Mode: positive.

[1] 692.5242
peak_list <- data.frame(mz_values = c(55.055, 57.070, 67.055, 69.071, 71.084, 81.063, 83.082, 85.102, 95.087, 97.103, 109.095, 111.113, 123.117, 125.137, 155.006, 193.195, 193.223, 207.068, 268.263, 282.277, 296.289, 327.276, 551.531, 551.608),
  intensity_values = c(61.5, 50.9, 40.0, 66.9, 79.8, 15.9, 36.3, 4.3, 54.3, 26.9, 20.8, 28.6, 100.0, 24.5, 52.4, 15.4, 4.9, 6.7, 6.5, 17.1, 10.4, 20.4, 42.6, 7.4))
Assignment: Tentative composition C37H75NO8P+. Class: Glycerophospholipids. It comes off at 1760 s.
Peaks:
55.055 C4H7+
57.070 C4H9+
67.055 C5H7+
69.071 C5H9+
71.084 C5H11+
85.102 C6H13+
95.087 C7H11+
97.103 C7H13+
123.117 C9H15+
193.195 C14H25+
268.263 C17H34NO+
282.277 C18H36NO+

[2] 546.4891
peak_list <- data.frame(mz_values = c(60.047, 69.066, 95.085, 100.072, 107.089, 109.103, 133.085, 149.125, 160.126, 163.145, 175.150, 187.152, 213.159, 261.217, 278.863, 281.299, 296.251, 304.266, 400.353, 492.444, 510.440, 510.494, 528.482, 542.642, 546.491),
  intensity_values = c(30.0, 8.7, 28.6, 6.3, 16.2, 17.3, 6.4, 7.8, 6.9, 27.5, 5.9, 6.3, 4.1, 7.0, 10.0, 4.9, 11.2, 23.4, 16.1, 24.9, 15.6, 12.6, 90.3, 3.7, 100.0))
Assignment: Tentatively the lipid Cer 35:4;O2 (C35H63NO3, [M+H]+). It comes off at 1760 s.
Peaks:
95.085 C7H11+
304.266 C20H34NO+
400.353 C27H46NO+
492.444 C31H58NO3+ (C4H6 lost)
528.482 C35H62NO2+ (H2O lost)
546.491 precursor

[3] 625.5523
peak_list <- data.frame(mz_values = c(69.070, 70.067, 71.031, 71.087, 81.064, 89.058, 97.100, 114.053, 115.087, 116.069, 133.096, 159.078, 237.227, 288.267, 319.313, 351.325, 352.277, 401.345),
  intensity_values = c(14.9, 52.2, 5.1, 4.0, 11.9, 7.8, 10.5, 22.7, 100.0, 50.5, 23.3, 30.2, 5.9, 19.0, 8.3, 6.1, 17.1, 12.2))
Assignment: Tentative composition C37H73N2O5+. Class: Carboxylic acids and derivatives. It comes off at 1760 s.
Peaks:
69.070 C5H9+
70.067 C4H8N+
71.087 C5H11+
97.100 C7H13+
115.087 C5H11N2O+
116.069 C5H10NO2+
133.096 C5H13N2O2+
159.078 C6H11N2O3+
288.267 C20H34N+
319.313 C21H39N2+
351.325 C23H43O2+
Chance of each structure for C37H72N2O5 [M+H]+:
5-amino-2-(9-undecanoyloxyhenicosanoylamino)pentanoic acid, CCCCCCCCCCCCC(CCCCCCCC(=O)NC(CCCN)C(=O)O)OC(=O)CCCCCCCCCC (0.17)
5-amino-2-(9-decanoyloxydocosanoylamino)pentanoic acid, CCCCCCCCCCCCCC(CCCCCCCC(=O)NC(CCCN)C(=O)O)OC(=O)CCCCCCCCC (0.10)
5-amino-2-(9-dodecanoyloxyicosanoylamino)pentanoic acid, CCCCCCCCCCCC(=O)OC(CCCCCCCCCCC)CCCCCCCC(=O)NC(CCCN)C(=O)O (0.07)
CCCCCCCCCCCCCC(=O)OC(CCCCCCCCC)CCCCCCCC(=O)NC(CCCN)C(=O)O (0.04)
5-amino-2-(9-tridecanoyloxynonadecanoylamino)pentanoic acid, CCCCCCCCCCCCC(=O)OC(CCCCCCCCCC)CCCCCCCC(=O)NC(CCCN)C(=O)O (0.04)
none of these (0.58)

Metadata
Species: Streptomyces sp.
Instrument: 6530A Q-TOF LC/MS
Latitude and longitude as deposited: 18.06 N, 89.48 W
Dataset: Mexican Actinobacterial Isolates
